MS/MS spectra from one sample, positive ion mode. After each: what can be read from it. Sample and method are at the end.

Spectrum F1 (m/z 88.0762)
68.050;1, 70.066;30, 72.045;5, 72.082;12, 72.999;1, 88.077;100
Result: By mass alone: 72.082 C4H10N+, 72.045 C3H6NO+, 70.066 C4H8N+. Often a marker: 70.066 (proline immonium); isomers are possible. tR 11.3 min.

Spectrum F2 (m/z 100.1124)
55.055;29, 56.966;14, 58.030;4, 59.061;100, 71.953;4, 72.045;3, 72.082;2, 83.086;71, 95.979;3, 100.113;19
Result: By mass alone: 83.086 C6H11+, 55.055 C4H7+. tR 11.4 min.

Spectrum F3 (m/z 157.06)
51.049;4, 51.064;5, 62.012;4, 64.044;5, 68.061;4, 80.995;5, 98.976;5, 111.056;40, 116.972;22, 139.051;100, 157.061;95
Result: By mass alone: 139.051 C6H7N2O2+, 111.056 C5H7N2O+. tR 11.4 min.

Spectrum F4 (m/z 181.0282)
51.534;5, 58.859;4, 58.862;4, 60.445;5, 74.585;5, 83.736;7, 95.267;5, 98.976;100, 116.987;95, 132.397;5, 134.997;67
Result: Reads as inorganic or metal-containing ion. tR 11.4 min.

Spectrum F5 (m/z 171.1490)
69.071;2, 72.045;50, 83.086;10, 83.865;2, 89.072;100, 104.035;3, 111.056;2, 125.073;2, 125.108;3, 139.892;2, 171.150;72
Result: By mass alone: 89.072 C3H9N2O+, 83.086 C6H11+, 72.045 C3H6NO+. tR 11.5 min.

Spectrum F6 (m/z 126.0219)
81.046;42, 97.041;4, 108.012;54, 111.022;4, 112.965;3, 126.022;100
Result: Not annotated. tR 11.5 min.

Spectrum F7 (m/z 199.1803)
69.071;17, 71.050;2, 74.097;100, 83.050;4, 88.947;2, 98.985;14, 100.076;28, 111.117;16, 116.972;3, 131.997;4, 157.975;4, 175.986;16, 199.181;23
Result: By mass alone: 111.117 C8H15+, 100.076 C5H10NO+, 74.097 C4H12N+, 69.071 C5H9+. tR 11.5 min.

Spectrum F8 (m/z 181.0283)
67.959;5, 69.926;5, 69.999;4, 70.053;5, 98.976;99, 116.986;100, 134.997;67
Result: Reads as inorganic or metal-containing ion. tR 11.6 min.

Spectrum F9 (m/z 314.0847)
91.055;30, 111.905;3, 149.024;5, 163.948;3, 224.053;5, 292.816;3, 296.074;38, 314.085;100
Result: By mass alone: 91.055 C7H7+. Often a marker: 91.055 (benzyl or tropylium); isomers are possible. tR 11.6 min.

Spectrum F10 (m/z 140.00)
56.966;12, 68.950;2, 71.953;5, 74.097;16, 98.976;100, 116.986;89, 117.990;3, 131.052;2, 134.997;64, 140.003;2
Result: Reads as inorganic or metal-containing ion. tR 11.6 min.

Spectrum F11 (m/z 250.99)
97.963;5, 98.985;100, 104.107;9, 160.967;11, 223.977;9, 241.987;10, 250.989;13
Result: Reads as inorganic or metal-containing ion. tR 11.7 min.

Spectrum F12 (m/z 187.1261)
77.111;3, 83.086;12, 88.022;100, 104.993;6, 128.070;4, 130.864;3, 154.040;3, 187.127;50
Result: By mass alone: 83.086 C6H11+. tR 11.7 min.

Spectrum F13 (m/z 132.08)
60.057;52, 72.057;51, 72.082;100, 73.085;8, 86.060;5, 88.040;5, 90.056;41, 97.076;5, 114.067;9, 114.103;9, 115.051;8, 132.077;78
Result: Not annotated. tR 11.7 min.

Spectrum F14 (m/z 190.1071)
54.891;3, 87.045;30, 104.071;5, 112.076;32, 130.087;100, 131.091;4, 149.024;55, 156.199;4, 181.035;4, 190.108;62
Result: By mass alone: 104.071 C4H10NO2+, 87.045 C4H7O2+. tR 11.8 min.

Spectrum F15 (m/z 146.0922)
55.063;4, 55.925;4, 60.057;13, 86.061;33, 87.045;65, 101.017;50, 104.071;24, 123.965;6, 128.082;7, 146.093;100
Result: By mass alone: 104.071 C4H10NO2+, 87.045 C4H7O2+, 86.061 C4H8NO+. tR 11.8 min.

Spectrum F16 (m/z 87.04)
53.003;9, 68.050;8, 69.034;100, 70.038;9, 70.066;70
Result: Unknown. tR 11.8 min.

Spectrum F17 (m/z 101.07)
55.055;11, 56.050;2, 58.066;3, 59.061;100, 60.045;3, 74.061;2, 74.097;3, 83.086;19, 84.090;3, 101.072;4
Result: By mass alone: 59.061 C2H7N2+. tR 11.8 min.

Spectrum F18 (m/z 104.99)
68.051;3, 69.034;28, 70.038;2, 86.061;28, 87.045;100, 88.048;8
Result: Unknown. tR 11.9 min.

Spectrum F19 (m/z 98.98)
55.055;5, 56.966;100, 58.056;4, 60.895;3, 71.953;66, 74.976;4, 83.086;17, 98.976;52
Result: Reads as inorganic or metal-containing ion. tR 11.9 min.

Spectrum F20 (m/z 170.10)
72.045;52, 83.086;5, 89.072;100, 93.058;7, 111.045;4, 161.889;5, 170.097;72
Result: Not annotated. tR 12.0 min.

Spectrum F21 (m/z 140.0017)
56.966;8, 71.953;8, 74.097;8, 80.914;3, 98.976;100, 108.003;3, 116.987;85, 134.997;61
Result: Reads as inorganic or metal-containing ion. tR 12.0 min.

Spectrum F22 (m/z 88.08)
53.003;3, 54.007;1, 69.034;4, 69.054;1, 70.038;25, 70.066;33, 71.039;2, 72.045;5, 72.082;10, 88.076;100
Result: No annotation. tR 12.0 min.

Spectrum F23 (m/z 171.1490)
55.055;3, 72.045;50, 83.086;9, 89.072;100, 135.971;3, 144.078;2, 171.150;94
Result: By mass alone: 89.072 C3H9N2O+, 83.086 C6H11+, 72.045 C3H6NO+. tR 12.0 min.

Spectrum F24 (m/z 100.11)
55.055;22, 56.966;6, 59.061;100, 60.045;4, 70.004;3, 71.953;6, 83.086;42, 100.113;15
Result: Not annotated. tR 12.1 min.

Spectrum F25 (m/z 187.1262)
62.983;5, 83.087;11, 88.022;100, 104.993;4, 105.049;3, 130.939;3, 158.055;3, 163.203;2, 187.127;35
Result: By mass alone: 83.087 C6H11+. tR 12.1 min.

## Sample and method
Organism: Sphingomonas_sp
Mass spectrometer: Q Exactive
Preparation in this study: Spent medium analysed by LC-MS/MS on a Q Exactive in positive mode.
Method: Q Exactive, positive mode, LC-MS/MS
Treatment: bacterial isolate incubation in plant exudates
Strain: URHD0057
Material: spent medium
Data set: Avena isolates exudates uptake
